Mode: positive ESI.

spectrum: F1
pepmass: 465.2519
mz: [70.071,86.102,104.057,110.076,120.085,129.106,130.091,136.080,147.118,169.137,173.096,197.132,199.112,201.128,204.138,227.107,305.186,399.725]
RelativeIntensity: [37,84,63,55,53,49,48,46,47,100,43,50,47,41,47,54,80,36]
Unassigned. Elutes at 3.0 min.

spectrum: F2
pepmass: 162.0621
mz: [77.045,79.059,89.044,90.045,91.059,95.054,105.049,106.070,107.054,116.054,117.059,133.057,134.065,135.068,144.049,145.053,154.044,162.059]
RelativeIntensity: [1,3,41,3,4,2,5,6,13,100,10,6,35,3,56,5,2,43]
annotation: [null,null,"C4H9S+ (C2H3NO2 lost)",null,null,null,null,"C4H12NS+ (C2O2 lost)","C4H11OS+ (C2HNO lost)","C5H10NS+ (CH2O2 lost)",null,null,"C5H12NOS+ (CO lost)",null,"C6H10NOS+ (H2O lost)",null,null,"precursor"]
Ion C6H12NO2S+, likely [M+H]+ of C6H11NO2S; structure open. Elutes at 2.7 min.

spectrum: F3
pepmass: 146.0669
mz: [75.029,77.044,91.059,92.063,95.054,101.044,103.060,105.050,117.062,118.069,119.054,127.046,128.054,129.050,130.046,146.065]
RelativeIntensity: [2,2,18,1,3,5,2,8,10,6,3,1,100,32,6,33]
annotation: [null,null,"C4H11S+ (C2HNO lost)",null,null,"C5H9S+ (CH3NO lost)",null,null,null,"C5H12NS+ (CO lost)",null,null,"C6H10NS+ (H2O lost)",null,null,"precursor"]
Ion C6H12NOS+, likely [M+H]+ of C6H11NOS; structure open. Elutes at 3.1 min.

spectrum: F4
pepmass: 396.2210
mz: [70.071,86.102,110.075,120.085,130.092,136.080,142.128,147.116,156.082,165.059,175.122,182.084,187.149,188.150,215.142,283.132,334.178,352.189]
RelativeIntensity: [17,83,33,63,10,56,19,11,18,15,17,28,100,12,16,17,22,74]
Ion formula probably C24H30NO4+. A better scan would help confirm this. Much of the strong signal is not assigned to this ion. Elutes at 3.0 min.

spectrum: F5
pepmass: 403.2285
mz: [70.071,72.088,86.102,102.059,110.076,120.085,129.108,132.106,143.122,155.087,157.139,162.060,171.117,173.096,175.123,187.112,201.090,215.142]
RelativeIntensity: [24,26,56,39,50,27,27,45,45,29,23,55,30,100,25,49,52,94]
Unknown. Elutes at 2.8 min.

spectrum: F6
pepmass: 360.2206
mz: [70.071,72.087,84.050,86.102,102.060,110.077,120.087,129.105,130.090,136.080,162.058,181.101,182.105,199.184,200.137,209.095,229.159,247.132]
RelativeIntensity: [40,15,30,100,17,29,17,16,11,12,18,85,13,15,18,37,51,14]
No annotation. Elutes at 2.8 min.

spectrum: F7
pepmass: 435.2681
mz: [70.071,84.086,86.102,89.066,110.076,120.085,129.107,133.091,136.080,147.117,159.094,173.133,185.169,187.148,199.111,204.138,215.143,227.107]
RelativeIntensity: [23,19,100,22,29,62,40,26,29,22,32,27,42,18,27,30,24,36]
No annotation. Elutes at 3.3 min.

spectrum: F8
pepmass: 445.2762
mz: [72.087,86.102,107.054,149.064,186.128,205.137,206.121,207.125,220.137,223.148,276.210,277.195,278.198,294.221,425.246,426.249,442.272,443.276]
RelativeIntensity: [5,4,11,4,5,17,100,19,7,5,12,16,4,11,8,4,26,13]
Formula candidates: C22H41N2O5S+ (77% of fragment height). Elutes at 3.4 min.

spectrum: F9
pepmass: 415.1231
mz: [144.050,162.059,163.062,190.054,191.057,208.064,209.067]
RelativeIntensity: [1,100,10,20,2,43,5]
Formula candidates: C14H27N2O8S2+ (100% of fragment height). Elutes at 2.8 min.

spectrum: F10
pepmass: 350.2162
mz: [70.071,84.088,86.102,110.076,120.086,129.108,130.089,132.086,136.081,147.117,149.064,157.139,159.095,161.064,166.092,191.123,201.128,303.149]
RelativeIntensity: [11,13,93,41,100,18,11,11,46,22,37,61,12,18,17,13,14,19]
Ion formula probably C20H32NO2S+. A better scan would help confirm this. Much of the strong signal is not assigned to this ion. Elutes at 3.6 min.

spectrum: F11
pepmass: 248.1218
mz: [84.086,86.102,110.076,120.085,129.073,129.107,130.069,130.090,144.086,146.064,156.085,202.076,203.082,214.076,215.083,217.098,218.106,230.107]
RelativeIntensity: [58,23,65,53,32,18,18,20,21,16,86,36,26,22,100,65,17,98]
Likely metal adduct ion. Elutes at 2.6 min.

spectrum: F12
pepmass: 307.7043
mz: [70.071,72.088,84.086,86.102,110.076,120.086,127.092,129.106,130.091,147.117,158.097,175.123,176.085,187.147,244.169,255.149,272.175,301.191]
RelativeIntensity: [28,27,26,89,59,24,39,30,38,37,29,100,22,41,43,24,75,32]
Unassigned. Elutes at 2.9 min.

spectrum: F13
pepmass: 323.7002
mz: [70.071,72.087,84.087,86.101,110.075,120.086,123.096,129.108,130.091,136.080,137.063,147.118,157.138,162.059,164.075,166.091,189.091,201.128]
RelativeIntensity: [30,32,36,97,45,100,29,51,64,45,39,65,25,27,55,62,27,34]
No confident match or formula. Elutes at 2.7 min.

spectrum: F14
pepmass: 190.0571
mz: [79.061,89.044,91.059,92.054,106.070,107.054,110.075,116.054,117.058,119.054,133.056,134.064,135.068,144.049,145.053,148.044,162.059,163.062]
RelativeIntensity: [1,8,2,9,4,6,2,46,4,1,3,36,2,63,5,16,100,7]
Probably not a sample metabolite as such: aluminium adduct ion, AlC10H11O2+. Elutes at 2.7 min.

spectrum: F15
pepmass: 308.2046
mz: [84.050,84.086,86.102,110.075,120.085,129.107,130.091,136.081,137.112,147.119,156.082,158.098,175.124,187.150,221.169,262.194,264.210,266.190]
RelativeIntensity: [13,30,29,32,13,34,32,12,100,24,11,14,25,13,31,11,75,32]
Unknown. Elutes at 2.6 min.

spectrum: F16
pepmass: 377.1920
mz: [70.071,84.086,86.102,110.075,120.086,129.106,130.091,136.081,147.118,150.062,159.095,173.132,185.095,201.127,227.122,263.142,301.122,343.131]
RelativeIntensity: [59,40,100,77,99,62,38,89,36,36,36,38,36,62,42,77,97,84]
Ion formula probably C16H29N2O8+. A better scan would help confirm this. Much of the strong signal is not assigned to this ion. Elutes at 3.1 min.

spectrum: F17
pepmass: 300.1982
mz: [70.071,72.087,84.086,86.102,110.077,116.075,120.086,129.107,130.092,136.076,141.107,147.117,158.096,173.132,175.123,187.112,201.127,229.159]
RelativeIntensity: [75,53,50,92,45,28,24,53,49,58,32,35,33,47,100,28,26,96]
Unknown. Elutes at 2.7 min.

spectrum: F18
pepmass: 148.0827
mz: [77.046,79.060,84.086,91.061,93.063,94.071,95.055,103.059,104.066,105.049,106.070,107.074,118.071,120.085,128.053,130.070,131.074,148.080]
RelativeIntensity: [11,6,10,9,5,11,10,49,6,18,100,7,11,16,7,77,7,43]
annotation: [null,null,null,null,null,null,null,"C5H11S+ (CH3NO lost)",null,null,"C4H12NS+ (C2H2O lost)",null,null,"C5H14NS+ (CO lost)",null,"C6H12NS+ (H2O lost)",null,"precursor"]
Ion C6H14NOS+, likely [M+H]+ of C6H13NOS; structure open. Elutes at 3.7 min.

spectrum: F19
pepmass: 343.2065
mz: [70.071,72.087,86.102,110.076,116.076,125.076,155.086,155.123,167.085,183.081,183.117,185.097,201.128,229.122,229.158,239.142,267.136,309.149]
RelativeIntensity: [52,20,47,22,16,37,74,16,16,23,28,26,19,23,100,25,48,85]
Probably not a sample metabolite as such: calcium adduct ion, CaC16H33NO4+. Elutes at 2.7 min.

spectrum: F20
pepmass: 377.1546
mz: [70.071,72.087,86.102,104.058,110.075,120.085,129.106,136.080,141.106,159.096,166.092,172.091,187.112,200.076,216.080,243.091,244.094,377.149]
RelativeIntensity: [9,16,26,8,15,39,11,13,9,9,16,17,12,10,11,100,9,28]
Formula candidates: C19H25N2O4S+ (68% of fragment height). Elutes at 3.2 min.

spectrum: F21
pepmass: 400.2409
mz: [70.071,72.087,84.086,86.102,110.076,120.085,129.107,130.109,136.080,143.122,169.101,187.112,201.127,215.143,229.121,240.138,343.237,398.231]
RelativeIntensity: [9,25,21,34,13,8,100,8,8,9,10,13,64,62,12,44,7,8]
Unassigned. Elutes at 3.2 min.

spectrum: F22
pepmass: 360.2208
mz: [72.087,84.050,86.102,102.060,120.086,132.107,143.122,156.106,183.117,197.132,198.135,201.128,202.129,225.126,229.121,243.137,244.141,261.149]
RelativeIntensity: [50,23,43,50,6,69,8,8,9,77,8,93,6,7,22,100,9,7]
annotation: [null,null,null,null,null,null,null,null,"C14H15+ (C7H15NO4 lost)","C15H17+ (C6H13NO4 lost)",null,"C14H17O+ (C7H13NO3 lost)",null,null,null,"C16H19O2+ (C5H11NO2 lost)",null,"C16H21O3+ (C5H9NO lost)"]
Ion formula probably C21H30NO4+. This spectrum alone may not be enough to confirm it. Elutes at 3.2 min.

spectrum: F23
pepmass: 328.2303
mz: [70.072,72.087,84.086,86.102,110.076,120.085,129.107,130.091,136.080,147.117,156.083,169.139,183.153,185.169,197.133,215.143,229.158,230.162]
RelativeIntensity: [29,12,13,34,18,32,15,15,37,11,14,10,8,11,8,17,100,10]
Ion formula probably C21H30NO2+. This spectrum alone may not be enough to confirm it. Much of the strong signal is not assigned to this ion. Elutes at 3.1 min.

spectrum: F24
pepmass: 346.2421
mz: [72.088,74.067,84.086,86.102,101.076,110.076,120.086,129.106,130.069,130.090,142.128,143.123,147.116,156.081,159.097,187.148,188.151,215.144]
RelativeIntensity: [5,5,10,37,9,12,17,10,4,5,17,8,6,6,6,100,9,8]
annotation: [null,null,null,null,null,null,null,null,null,null,null,null,null,"C11H10N+ (C10H22O3 lost)",null,"C14H19+ (C7H13NO3 lost)",null,"C15H19O+ (C6H13NO2 lost)"]
Ion formula probably C21H32NO3+. A better scan would help confirm this. Elutes at 3.3 min.

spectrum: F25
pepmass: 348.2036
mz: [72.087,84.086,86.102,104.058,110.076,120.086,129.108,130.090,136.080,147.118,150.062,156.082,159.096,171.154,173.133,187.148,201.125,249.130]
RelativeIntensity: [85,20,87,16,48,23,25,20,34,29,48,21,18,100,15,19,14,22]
No annotation. Elutes at 2.9 min.

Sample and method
Organism or sample type: Mus musculus
Instrument: impact
Preparation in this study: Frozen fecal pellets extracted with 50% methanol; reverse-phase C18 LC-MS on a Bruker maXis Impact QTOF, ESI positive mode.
Treatment: uninfected control
Latitude and longitude as deposited: 32.84 N, 117.26 W
Time: day 24 post-infection
Material: feces
Method: LC-MS C18 positive ESI, maXis Impact
Health: healthy
Extract: 50% methanol
Infection phase: post
